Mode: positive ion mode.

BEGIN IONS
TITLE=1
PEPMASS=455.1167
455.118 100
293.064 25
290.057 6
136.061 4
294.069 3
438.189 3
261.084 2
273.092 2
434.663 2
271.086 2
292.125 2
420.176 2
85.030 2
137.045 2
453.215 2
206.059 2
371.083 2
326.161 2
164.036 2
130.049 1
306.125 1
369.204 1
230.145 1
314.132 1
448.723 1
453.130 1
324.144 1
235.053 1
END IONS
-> Ion formula probably C18H24NaO12+. Confidence 0.83. Observed at 3.1 min.
Peak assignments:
- 137.045: C4H9O5+
- 293.064: C12H14NaO7+
- 455.118: C18H24NaO12+ (precursor)
Possible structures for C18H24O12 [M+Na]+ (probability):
- Griselinoside, COC(=O)C1=COC(OC2OC(CO)C(O)C(O)C2O)C2C(C(=O)OC)CC(=O)C12 0.20
- Asperulosidic acid, CC(=O)OCC1=CC(O)C2C(C(=O)O)=COC(OC3OC(CO)C(O)C(O)C3O)C12 0.05
- other 0.75

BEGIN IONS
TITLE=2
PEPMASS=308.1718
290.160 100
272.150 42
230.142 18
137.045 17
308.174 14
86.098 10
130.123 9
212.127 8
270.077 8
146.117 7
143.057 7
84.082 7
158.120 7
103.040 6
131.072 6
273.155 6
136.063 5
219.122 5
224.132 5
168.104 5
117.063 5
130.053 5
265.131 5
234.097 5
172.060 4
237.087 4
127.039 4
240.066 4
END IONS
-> Ion formula probably C13H26NO7+. Confidence 0.59. Observed at 3.1 min.
Peak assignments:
- 103.040: C4H7O3+
- 127.039: C6H7O3+
- 130.123: C7H16NO+
- 137.045: C4H9O5+
- 146.117: C7H16NO2+
- 219.122: C10H19O5+
- 234.097: C9H16NO6+
- 272.150: C13H22NO5+
- 290.160: C13H24NO6+
- 308.174: C13H26NO7+ (precursor)

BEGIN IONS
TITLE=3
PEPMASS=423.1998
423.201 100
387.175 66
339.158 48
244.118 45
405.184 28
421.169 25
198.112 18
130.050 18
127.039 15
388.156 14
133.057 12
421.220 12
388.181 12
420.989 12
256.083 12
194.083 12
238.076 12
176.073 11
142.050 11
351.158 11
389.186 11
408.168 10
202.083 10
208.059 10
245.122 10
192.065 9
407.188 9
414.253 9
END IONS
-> Ion formula probably C17H31N2O10+. A better scan would help confirm this. Observed at 3.2 min.

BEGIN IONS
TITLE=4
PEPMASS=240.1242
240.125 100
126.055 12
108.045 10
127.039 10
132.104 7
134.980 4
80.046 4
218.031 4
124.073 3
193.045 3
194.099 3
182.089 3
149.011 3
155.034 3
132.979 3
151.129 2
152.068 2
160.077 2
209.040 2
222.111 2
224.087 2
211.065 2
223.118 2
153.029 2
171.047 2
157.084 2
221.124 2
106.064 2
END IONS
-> Likely formula C12H17NO4 ([M+H]+, ion C12H18NO4+). Observed at 3.3 min.

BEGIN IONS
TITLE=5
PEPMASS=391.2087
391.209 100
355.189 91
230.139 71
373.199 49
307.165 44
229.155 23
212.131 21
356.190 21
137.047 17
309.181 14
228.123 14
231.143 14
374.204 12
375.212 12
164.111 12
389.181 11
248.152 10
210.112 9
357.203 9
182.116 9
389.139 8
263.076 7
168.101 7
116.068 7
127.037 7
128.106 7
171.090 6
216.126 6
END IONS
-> Likely formula C17H30N2O8 ([M+H]+, ion C17H31N2O8+). Class: Carboxylic acids and derivatives. Confidence 0.77. Observed at 3.3 min.
Peak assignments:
- 137.047: C7H7NO2+•
- 210.112: C11H16NO3+
- 212.131: C14H16N2+•
- 228.123: C11H18NO4+
- 229.155: C11H21N2O3+
- 230.139: C11H20NO4+
- 248.152: C14H20N2O2+•
- 263.076: C10H15O8+
- 307.165: C16H23N2O4+
- 309.181: C16H25N2O4+
- 355.189: C17H27N2O6+
- 373.199: C17H29N2O7+
- 391.209: C17H31N2O8+ (precursor)

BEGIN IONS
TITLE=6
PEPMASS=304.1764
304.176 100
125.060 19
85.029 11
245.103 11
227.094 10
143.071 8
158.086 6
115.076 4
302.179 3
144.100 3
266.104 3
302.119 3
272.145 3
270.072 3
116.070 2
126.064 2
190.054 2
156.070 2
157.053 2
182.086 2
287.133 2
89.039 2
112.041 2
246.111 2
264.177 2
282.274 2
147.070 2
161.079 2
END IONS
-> Likely formula C14H25NO6 ([M+H]+, ion C14H26NO6+). Class: Fatty Acyls. Confidence 0.82. Observed at 3.1 min.
Peak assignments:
- 85.029: C4H5O2+
- 89.039: C7H5+
- 115.076: C6H11O2+
- 116.070: C5H10NO2+
- 125.060: C7H9O2+
- 143.071: C7H11O3+
- 157.053: C10H7NO+•
- 245.103: C11H17O6+
- 304.176: C14H26NO6+ (precursor)

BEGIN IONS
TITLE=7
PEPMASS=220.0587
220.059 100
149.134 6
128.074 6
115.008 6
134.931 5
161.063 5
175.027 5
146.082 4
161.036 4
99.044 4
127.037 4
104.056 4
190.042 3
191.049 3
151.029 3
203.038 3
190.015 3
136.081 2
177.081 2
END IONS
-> Ion formula C9H11NNaO4+; adduct and structure open. This ion alone may not settle the call. Observed at 3.2 min.

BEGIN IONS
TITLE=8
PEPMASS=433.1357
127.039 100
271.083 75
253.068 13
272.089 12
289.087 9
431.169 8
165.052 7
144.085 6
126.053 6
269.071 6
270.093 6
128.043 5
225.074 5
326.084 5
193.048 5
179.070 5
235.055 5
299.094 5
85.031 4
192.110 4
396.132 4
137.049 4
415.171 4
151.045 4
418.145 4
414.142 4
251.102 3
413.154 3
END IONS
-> Likely formula C18H24O12 ([M+H]+, ion C18H25O12+). Confidence 0.83. Observed at 3.1 min.
Peak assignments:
- 127.039: C6H7O3+
- 179.070: C10H11O3+
- 271.083: C12H15O7+

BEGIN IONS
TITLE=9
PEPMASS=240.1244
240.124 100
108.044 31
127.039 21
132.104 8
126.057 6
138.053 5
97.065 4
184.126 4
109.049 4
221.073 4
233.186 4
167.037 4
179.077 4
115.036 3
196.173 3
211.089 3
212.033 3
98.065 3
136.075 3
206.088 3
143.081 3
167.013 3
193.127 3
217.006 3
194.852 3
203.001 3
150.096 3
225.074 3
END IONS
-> Likely formula C12H17NO4 ([M+H]+, ion C12H18NO4+). A better scan would help confirm this. Confidence 0.71. Observed at 3.2 min.
Peak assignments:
- 97.065: C6H9O+
- 108.044: C6H6NO+
- 127.039: C6H7O3+
- 240.124: C12H18NO4+ (precursor)

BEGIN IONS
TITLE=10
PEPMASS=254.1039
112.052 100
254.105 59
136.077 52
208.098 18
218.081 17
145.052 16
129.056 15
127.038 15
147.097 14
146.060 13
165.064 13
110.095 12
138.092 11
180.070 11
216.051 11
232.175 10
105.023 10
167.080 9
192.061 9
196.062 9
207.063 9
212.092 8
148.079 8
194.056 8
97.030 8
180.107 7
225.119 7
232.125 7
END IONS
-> Losses from the precursor: CH2O2 to 208.098. Tentative formulas, best first: C12H16NO5+ 0.66. The first would be C12H15NO5 as [M+H]+. Under C12H16NO5+: fragments: 218.081 C12H12NO3+, 212.092 C10H14NO4+, 208.098 C11H14NO3+, 196.062 C9H10NO4+, 146.060 C9H8NO+, 138.092 C8H12NO+, 136.077 C8H10NO+, 129.056 C6H9O3+, 97.030 C5H5O2+. Observed at 3.3 min.

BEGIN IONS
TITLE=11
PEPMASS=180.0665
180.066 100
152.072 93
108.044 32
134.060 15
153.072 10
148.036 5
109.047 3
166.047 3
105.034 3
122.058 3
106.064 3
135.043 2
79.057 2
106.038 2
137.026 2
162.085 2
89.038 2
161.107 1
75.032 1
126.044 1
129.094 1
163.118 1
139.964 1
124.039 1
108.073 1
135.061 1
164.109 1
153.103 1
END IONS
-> Likely formula C9H9NO3 ([M+H]+, ion C9H10NO3+). A better scan would help confirm this. Confidence 0.84. Observed at 3.1 min.
Peak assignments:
- 108.044: C6H6NO+
- 134.060: C8H8NO+
- 152.072: C8H10NO2+
- 180.066: C9H10NO3+ (precursor)

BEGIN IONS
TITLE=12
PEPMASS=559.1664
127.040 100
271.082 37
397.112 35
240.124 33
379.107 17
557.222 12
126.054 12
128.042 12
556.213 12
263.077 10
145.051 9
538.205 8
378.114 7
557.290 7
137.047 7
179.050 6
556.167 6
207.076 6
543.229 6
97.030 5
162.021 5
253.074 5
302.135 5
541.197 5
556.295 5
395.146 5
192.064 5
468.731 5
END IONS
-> Ion formula probably C24H31O15+. Confidence 0.59. Observed at 3.3 min.
Peak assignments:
- 97.030: C5H5O2+
- 127.040: C6H7O3+
- 145.051: C6H9O4+
- 179.050: C13H7O+
- 263.077: C10H15O8+
- 271.082: C12H15O7+
- 397.112: C18H21O10+

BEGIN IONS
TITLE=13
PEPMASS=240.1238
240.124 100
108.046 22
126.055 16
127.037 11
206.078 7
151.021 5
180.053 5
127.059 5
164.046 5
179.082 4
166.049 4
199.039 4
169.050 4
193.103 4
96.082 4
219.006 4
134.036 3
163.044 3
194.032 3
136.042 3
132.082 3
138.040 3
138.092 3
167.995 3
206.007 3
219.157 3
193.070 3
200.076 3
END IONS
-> Ion formula probably C12H18NO4+. A better scan would help confirm this. Observed at 3.3 min.

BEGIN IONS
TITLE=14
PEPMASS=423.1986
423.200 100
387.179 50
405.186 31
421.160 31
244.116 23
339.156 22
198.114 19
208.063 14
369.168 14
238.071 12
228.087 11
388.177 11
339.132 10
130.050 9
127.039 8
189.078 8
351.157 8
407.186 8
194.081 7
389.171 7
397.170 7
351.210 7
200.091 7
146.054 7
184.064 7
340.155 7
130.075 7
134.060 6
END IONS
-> Ion formula probably C17H31N2O10+. A better scan would help confirm this. Confidence 0.87. Observed at 3.2 min.
Peak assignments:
- 127.039: C6H7O3+
- 130.050: C5H8NO3+
- 134.060: C8H8NO+
- 184.064: C11H8N2O+•
- 194.081: C10H12NO3+
- 198.114: C10H16NO3+
- 200.091: C9H14NO4+
- 208.063: C13H8N2O+•
- 228.087: C10H14NO5+
- 339.132: C16H21NO7+•
- 339.156: C16H23N2O6+
- 351.157: C17H23N2O6+
- 369.168: C17H25N2O7+
- 387.179: C17H27N2O8+
- 389.171: C17H27NO9+•
- 405.186: C17H29N2O9+
- 423.200: C17H31N2O10+ (precursor)

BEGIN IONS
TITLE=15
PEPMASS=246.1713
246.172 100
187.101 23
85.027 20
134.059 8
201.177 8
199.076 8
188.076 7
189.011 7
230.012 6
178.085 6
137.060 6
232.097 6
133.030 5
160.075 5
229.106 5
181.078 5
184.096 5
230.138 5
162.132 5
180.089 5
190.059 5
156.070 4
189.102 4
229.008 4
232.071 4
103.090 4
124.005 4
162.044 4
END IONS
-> Ion formula C12H24NO4+; adduct and structure open. A better scan would help confirm this. Observed at 3.2 min.

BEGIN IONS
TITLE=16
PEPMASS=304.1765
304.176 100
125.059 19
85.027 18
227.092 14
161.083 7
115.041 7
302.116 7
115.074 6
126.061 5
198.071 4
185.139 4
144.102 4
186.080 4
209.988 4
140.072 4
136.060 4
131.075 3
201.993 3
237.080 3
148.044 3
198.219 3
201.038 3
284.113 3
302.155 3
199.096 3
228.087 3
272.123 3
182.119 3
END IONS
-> Ion formula C14H26NO6+; adduct and structure open. A better scan would help confirm this. Observed at 3.1 min.

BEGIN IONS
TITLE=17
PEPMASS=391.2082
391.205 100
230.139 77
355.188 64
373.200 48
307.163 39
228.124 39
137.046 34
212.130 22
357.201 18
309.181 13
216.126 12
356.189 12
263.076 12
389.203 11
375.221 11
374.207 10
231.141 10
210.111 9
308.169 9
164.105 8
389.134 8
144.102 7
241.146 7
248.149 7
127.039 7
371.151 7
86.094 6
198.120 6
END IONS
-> Losses from the precursor: 2 H2O to 355.188. Tentative formulas, best first: C17H31N2O8+ 0.75. The first would be C17H30N2O8 as [M+H]+. Under C17H31N2O8+: main product ions: 373.200 C17H29N2O7+, 355.188 C17H27N2O6+, 309.181 C16H25N2O4+, 263.076 C10H15O8+, 248.149 C11H22NO5+, 230.139 C11H20NO4+, 228.124 C11H18NO4+, 212.130 C11H18NO3+, 144.102 C7H14NO2+, 127.039 C6H7O3+. Observed at 3.3 min.

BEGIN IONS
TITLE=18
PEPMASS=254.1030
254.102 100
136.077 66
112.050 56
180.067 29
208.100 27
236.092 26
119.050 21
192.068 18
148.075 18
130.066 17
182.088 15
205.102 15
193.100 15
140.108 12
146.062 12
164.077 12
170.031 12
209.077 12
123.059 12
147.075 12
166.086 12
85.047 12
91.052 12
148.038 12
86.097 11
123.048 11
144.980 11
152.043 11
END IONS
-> Likely formula C12H15NO5 ([M+H]+, ion C12H16NO5+). Much of the strong signal is not assigned to this ion. Observed at 3.3 min.

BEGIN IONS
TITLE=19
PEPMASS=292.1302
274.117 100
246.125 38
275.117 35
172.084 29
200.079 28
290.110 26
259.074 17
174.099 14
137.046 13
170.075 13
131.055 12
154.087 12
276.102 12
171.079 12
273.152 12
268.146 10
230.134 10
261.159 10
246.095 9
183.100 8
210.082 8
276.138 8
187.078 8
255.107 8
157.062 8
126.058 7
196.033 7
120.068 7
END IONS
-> Ion formula probably C14H18N3O4+. A better scan would help confirm this. Observed at 3.3 min.

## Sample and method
Species: Mus musculus
MS platform: maXis
Treatment: poly I:C, no Streptococcus
Material: liver
Data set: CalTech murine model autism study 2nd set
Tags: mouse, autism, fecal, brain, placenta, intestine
